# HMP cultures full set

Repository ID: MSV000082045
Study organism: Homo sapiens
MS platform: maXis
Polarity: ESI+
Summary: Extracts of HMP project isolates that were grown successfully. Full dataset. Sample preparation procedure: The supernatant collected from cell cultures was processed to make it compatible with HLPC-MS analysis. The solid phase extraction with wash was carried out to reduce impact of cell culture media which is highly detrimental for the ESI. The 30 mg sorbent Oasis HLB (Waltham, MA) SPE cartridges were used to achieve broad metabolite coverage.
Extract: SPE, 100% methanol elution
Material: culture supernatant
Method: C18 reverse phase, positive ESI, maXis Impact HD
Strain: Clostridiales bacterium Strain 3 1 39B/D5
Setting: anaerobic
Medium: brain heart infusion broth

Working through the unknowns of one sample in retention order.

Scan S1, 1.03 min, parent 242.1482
197.1270	999	C10H17N2O2+ (loss of CH3NO)
225.1215	433	C11H17N2O3+ (loss of NH3)
86.0941	420
84.0420	184
226.1241	161
242.1509	117	C11H20N3O3+ precursor
197.0912	109	C9H13N2O3+ (loss of C2H7N)
198.1364	77
176.0914	74
159.0297	70
217.1291	60
152.1128	54
192.0643	54
116.0333	50	C4H6NO3+
91.0529	47	C7H7+
112.0038	45	C4H2NO3+
115.0670	45
96.0436	44	C5H6NO+
195.0940	44
116.0721	42
223.0631	42
104.0520	40
Identity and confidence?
Likely formula C11H19N3O3 ([M+H]+, ion C11H20N3O3+). This scan alone may not settle the call. (p = 0.74).
Candidates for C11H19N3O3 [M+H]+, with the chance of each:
- CC(C)CC1NC(=O)C(CCC(N)=O)NC1=O, p=7%
- CC1CC(=O)N(N(C)C(C(N)=O)C(C)C)C1=O, p=4%
- not listed, p=89%

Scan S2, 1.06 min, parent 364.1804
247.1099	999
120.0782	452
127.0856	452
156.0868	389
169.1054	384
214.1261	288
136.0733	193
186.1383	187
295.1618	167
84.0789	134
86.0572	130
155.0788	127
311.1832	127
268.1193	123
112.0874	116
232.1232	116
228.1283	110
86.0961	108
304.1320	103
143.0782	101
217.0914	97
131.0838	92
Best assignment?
Fragments with one fitting formula: 86.0961 C5H12N+.

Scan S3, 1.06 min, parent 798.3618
798.3630	999	C33H52N9O14+ precursor
187.1064	183	C8H15N2O3+
454.2247	174
127.0837	112
155.0791	90
357.1759	87
159.0746	53
299.1349	50
455.2294	46
270.1102	45
171.0767	44	C7H11N2O3+
612.2999	43
142.0469	41
442.1906	37
167.0799	37
284.1183	36
327.1308	34
252.0935	34
156.0840	33
268.1260	32
612.2609	32
244.1284	31
Identity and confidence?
Likely formula C33H51N9O14 ([M+H]+, ion C33H52N9O14+). (p = 0.73)

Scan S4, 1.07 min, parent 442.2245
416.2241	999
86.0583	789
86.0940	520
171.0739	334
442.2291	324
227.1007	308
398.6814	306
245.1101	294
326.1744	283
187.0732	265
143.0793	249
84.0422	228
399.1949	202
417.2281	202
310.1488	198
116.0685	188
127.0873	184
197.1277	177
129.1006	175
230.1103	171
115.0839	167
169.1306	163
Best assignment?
Fragments with one fitting formula: 127.0873 C6H11N2O+.

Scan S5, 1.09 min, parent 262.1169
245.0905	999	C13H13N2O3+ (loss of NH3)
91.0518	579
175.0825	416
130.0617	404	C4H8N3O2+
203.0808	282	C11H11N2O2+ (loss of C2H5NO)
120.0796	251	C8H10N+
86.0946	198
246.0932	146
243.1248	131
158.0558	129	C5H8N3O3+
204.0842	115
244.1623	108
241.1229	98
84.0424	96
244.0639	84
170.0698	79	C10H8N3+ (loss of C3H8O3)
185.1228	74
153.0997	72
121.0836	69
214.1273	69
176.0864	67
182.1154	67
Annotation?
Likely formula C13H15N3O3 ([M+H]+, ion C13H16N3O3+). (p = 0.79)

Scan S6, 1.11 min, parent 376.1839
233.1271	999	C13H17N2O2+
261.1211	712	C14H17N2O3+
136.0740	535
116.0684	261
279.1321	208	C14H19N2O4+ (loss of C5H7NO)
376.1871	133	C19H26N3O5+ precursor
280.1360	62
234.1297	59
262.1307	55
137.0767	40
127.0847	31
325.1749	31
270.1566	28
195.0844	26
129.0959	22
91.0506	21
120.0801	20
233.0779	18
86.0600	18
87.0611	18
102.0552	18
164.0657	18
Best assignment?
Likely Pro-Tyr-Pro, O=C(NC(Cc1ccc(O)cc1)C(=O)N1CCCC1C(=O)O)C1CCCN1 or a close isomer (C19H25N3O5, [M+H]+). (p = 0.73).
Candidates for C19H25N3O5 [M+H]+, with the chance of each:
- Pro-Tyr-Pro, O=C(NC(Cc1ccc(O)cc1)C(=O)N1CCCC1C(=O)O)C1CCCN1, p=73%
- not listed, p=27%

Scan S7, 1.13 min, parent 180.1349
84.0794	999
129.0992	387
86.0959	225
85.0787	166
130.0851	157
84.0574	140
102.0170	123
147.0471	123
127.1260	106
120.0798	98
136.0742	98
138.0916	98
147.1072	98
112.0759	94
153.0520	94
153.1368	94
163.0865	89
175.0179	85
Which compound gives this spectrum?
Fragments with one fitting formula: 86.0959 C5H12N+, 84.0794 C5H10N+. Possible markers: 86.0959 (leucine or isoleucine immonium), 84.0794 (lysine or pipecolate immonium).

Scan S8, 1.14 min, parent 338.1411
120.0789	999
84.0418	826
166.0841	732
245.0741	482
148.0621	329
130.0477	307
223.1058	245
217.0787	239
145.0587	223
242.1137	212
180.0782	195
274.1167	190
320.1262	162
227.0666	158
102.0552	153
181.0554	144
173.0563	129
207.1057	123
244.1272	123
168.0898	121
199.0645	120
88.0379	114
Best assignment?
Fragments with one fitting formula: 102.0552 C4H8NO2+, 88.0379 C3H6NO2+.

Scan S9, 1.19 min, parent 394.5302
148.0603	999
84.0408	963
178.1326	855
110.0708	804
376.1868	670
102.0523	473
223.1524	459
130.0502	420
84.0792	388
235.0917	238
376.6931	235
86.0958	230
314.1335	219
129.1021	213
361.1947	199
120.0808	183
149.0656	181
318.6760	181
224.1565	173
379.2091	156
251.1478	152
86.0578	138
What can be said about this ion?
Fragments with one fitting formula: 130.0502 C5H8NO3+, 120.0808 C8H10N+, 86.0958 C5H12N+. Possible markers: 120.0808 (phenylalanine immonium), 86.0958 (leucine or isoleucine immonium).

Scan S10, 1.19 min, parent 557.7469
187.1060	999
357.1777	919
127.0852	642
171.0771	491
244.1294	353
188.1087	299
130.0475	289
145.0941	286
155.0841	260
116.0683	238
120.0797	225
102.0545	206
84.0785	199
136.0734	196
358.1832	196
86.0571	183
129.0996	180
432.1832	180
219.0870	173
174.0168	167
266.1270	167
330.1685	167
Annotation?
Fragments with one fitting formula: 102.0545 C4H8NO2+.

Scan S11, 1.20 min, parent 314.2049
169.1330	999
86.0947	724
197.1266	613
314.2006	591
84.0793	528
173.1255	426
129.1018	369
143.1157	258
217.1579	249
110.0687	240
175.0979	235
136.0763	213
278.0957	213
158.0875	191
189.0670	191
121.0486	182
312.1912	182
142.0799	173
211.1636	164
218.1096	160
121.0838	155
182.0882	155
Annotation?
Fragments with one fitting formula: 84.0793 C5H10N+. Possible markers: 84.0793 (lysine or pipecolate immonium).

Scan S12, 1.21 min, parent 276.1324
120.0788	999
259.1062	737	C14H15N2O3+ (loss of NH3)
231.1095	573
232.1133	209
84.0427	185
260.1095	155
121.0867	121	C5H13O3+
86.0935	118
186.0881	102	C7H12N3O3+ (loss of C7H6)
84.0758	86
203.1251	83
103.0563	72
85.0483	70
175.0812	65
253.0845	64
129.0806	57
267.1554	56
144.0784	53
132.0811	49	C9H10N+
122.0697	46	C6H8N3+
154.0762	46
169.0667	45
Annotation?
Likely formula C14H17N3O3 ([M+H]+, ion C14H18N3O3+). This scan alone may not settle the call. (p = 0.85)

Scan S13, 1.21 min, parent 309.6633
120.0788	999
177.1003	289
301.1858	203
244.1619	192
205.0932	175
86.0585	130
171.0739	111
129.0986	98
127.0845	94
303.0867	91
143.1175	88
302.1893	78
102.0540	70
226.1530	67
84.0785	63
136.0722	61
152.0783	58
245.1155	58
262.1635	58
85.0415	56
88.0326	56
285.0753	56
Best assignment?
Fragments with one fitting formula: 102.0540 C4H8NO2+.

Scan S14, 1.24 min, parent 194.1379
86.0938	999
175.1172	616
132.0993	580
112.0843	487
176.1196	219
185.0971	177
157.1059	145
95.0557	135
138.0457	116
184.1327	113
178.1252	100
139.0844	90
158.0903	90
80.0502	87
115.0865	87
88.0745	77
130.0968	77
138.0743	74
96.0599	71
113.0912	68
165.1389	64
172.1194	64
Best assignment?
Ion formula probably C8H20NO4+. This scan alone may not settle the call. Some main peaks are unassigned, so the spectrum may be mixed.

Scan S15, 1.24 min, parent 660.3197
373.2065	999
660.3195	862	C27H46N7O12+ precursor
171.0737	665	C5H9N5O2+•
571.2697	449	C24H39N6O10+ (loss of C3H7NO2)
143.0794	225
284.1579	199
86.0946	179
374.2118	172
159.0735	154
256.1644	153	C12H22N3O3+
572.2725	135
86.0588	129	C4H8NO+
143.1170	113	C7H15N2O+
102.0533	91
171.1127	85	C8H15N2O2+
543.2776	78	C23H39N6O9+
203.1399	74	C9H19N2O3+
288.1154	69
131.0793	59
458.1865	54	C18H28N5O9+
225.0857	48	C10H13N2O4+
188.0998	46
Annotation?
Ion formula probably C27H46N7O12+. (p = 0.52)

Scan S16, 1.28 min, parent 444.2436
244.1266	999	C10H18N3O4+
147.0751	197	C5H11N2O3+
130.0465	107
86.0959	104	C5H12N+
245.1312	104
173.1209	61
227.1027	49	C10H15N2O4+
102.0550	42	C4H8NO2+
143.0827	41
142.0831	40
201.1147	38
442.2685	38
358.1722	35
197.1044	31
358.6729	30
187.0607	28
257.1667	28
159.0733	26
84.0425	26
336.1093	26
416.2195	25
290.1124	24
Identity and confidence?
Likely formula C19H33N5O7 ([M+H]+, ion C19H34N5O7+). This scan alone may not settle the call. (p = 0.85)

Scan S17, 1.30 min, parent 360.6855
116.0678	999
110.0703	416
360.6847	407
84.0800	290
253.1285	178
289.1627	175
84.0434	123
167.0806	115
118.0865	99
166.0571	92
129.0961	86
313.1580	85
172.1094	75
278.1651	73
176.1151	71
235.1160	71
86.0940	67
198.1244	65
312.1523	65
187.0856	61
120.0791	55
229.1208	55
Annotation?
Fragments with one fitting formula: 118.0865 C5H12NO2+, 84.0800 C5H10N+. Possible markers: 84.0800 (lysine or pipecolate immonium).

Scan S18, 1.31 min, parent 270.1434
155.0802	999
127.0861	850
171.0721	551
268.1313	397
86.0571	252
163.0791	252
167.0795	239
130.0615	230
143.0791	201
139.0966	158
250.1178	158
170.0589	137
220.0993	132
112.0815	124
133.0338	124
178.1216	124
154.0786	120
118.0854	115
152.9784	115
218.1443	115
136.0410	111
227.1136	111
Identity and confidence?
Ion formula probably C12H20N3O4+. This scan alone may not settle the call.

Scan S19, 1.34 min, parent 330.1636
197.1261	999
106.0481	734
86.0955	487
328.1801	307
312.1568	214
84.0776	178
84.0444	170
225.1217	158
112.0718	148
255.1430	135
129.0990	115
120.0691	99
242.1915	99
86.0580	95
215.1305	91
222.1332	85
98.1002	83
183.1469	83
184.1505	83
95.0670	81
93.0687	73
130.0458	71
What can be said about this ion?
Ion formula probably C14H24N3O6+. This scan alone may not settle the call.

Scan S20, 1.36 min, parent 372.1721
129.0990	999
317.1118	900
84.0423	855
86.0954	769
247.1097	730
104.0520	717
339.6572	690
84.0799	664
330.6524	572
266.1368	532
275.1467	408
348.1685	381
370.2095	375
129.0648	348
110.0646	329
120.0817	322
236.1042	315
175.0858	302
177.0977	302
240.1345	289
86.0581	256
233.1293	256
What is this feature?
Fragments with one fitting formula: 86.0954 C5H12N+, 84.0799 C5H10N+. Possible markers: 86.0954 (leucine or isoleucine immonium), 84.0799 (lysine or pipecolate immonium).

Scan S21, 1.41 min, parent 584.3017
584.3025	999	C25H42N7O9+ precursor
127.0835	320
438.2329	255	C20H32N5O6+
155.0787	232	C5H9N5O+•
430.2307	131
171.0737	130	C5H9N5O2+•
410.2389	85
439.2327	82
147.0729	76
325.1505	71
268.1233	67	C7H18N5O6+
86.0582	57
566.2908	49	C25H40N7O8+ (loss of H2O)
86.0953	49	C5H12N+
260.1617	46
527.2814	44	C23H39N6O8+ (loss of C2H3NO)
129.1005	43
284.1642	34	C18H22NO2+
130.0477	31
143.0783	30
458.7387	29
431.2249	29
What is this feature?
Likely formula C25H41N7O9 ([M+H]+, ion C25H42N7O9+). (p = 0.79)

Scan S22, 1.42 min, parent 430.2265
302.1690	999	C13H24N3O5+
86.0583	229
171.0745	129	C5H9N5O2+•
303.1719	80
143.0791	69
189.1174	52
86.0964	52	C5H12N+
84.0803	30
101.0700	29
84.0436	26
215.1367	25
428.2321	25
152.0762	22
304.1714	22
430.2245	22	C18H32N5O7+ precursor
189.0902	20
401.1982	18
412.2218	18
169.1300	17
242.1157	16
375.6876	16
373.2015	16
Which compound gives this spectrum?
Likely formula C18H31N5O7 ([M+H]+, ion C18H32N5O7+). This scan alone may not settle the call. (p = 0.73)
